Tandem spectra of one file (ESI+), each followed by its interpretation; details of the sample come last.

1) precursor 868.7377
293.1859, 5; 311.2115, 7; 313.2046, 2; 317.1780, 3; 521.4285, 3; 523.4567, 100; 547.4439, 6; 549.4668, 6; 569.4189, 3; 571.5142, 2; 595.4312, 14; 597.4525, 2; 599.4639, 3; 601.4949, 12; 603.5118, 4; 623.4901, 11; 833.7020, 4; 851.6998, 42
The ion is C55H98NO6+. Retention time: 26.9 min.

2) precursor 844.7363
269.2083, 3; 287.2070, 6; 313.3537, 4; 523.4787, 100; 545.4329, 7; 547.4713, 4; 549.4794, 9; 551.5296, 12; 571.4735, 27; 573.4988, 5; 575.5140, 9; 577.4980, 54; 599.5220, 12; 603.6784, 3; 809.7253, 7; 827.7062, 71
Best ion formula, uncertain: C53H98NO6+. Retention time: 27.1 min.

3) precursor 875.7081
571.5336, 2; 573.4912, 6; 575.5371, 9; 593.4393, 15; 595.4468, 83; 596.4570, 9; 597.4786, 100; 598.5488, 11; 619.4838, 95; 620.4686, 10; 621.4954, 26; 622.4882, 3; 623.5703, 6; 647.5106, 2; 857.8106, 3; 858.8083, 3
Best ion formula, uncertain: C55H96NaO6+. A better scan would help confirm this. Retention time: 26.9 min.

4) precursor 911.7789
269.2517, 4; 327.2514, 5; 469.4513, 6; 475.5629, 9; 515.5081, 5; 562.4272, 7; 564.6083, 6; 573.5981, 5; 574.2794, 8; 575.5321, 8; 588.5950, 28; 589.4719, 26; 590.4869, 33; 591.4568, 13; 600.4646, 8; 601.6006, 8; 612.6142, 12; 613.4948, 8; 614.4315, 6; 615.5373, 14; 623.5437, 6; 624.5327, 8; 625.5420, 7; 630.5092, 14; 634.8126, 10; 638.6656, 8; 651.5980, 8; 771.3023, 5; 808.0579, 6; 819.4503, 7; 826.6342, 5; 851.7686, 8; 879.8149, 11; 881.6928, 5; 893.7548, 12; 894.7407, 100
Best ion formula, uncertain: C57H103N2O6+. Another ion of the same compound would help confirm this. Retention time: 26.9 min.

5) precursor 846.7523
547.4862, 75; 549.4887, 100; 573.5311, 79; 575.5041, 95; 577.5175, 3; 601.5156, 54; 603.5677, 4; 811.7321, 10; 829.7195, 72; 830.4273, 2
Best ion formula, uncertain: C53H100NO6+. A better scan would help confirm this. Retention time: 27.2 min.
Fragment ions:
  m/z 549.4887 C35H65O4+
  m/z 575.5041 C37H67O4+

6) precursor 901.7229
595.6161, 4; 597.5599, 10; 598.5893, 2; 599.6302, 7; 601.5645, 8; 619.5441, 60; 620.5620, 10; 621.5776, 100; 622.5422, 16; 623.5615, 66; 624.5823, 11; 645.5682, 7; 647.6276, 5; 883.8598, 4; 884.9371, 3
Best ion formula, uncertain: C57H98NaO6+. Retention time: 27.0 min.
Fragment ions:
  m/z 621.5776 C38H78NaO4+
  m/z 623.5615 C39H75O5+

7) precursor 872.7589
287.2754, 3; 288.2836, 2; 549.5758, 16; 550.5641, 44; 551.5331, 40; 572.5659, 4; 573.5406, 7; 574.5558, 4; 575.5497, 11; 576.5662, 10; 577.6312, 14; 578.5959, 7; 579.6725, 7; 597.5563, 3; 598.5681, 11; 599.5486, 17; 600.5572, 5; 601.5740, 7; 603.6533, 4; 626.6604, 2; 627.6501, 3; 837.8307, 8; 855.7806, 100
The ion is C55H100NO6+. What was isolated is the M+2 isotope of that ion. Retention time: 27.1 min.

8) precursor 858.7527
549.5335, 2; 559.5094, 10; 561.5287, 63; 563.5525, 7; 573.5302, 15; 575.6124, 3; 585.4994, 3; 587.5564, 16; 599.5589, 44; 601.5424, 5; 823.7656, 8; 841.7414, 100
Best ion formula, uncertain: C54H100NO6+. A better scan would help confirm this. Retention time: 27.0 min.

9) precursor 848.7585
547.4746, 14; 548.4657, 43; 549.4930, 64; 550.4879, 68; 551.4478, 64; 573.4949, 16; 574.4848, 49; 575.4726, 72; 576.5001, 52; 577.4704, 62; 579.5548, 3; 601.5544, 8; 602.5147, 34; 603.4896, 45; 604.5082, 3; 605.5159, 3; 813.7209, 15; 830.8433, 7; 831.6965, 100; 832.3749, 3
The ion is C53H100NO6+. What was isolated is the M+2 isotope of that ion. Retention time: 27.2 min.

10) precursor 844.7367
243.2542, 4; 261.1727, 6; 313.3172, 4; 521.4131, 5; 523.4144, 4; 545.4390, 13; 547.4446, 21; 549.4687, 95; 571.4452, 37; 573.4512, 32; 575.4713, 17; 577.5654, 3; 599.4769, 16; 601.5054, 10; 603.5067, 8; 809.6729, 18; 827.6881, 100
The ion is C53H98NO6+. A better scan would help confirm this. Some main peaks are unassigned, so the spectrum may be mixed. Retention time: 27.0 min.

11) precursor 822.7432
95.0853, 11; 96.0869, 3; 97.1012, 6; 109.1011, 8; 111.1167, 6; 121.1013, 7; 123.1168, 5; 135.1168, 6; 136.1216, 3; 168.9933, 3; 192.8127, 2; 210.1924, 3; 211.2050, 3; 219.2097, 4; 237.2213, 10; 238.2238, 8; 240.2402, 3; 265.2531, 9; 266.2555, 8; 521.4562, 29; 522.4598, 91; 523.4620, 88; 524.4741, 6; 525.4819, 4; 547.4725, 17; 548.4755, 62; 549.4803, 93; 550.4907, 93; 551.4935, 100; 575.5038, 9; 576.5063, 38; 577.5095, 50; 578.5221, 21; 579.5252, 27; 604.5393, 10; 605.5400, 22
The ion is C51H98NO6+. What was isolated is the M+2 isotope of that ion. Retention time: 27.1 min.

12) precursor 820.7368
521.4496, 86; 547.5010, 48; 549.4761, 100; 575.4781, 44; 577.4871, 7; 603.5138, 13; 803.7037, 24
The ion is C51H98NO6+. Retention time: 27.1 min.

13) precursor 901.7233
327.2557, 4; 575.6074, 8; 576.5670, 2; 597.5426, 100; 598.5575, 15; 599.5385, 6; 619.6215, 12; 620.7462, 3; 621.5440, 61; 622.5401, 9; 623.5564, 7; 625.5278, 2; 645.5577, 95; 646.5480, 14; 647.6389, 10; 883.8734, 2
C57H98NaO6+; most likely C57H98O6 as [M+Na]+. No structure assigned. Likely class: Glycerolipids. A better scan would help confirm this. Retention time: 27.1 min.
Fragment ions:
  m/z 597.5426 C37H73O5+
  m/z 623.5564 C37H76NaO5+

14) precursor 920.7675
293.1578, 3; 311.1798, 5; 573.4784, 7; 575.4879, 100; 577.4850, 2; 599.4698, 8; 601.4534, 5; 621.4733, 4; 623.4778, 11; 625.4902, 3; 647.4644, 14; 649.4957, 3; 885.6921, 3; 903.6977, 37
Best ion formula, uncertain: C59H102NO6+. Retention time: 26.9 min.
Fragment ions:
  m/z 311.1798 C24H23+
  m/z 575.4879 C36H65NO4+•

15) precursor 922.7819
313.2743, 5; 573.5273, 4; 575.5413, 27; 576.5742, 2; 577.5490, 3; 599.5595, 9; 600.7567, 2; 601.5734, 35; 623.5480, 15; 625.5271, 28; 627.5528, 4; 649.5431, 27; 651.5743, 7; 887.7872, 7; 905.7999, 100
The ion is C59H104NO6+. A better scan would help confirm this. Retention time: 27.1 min.

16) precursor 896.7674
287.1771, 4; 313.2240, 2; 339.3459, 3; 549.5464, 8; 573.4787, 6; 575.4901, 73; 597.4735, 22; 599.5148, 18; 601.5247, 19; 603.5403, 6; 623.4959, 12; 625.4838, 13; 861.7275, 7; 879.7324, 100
The ion is C57H102NO6+. Retention time: 27.1 min.

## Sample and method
Mass spectrometer: LTQ Velos ETD
Method: LC-MS/MS lipidomics positive mode
Run type: pooled QC
Project: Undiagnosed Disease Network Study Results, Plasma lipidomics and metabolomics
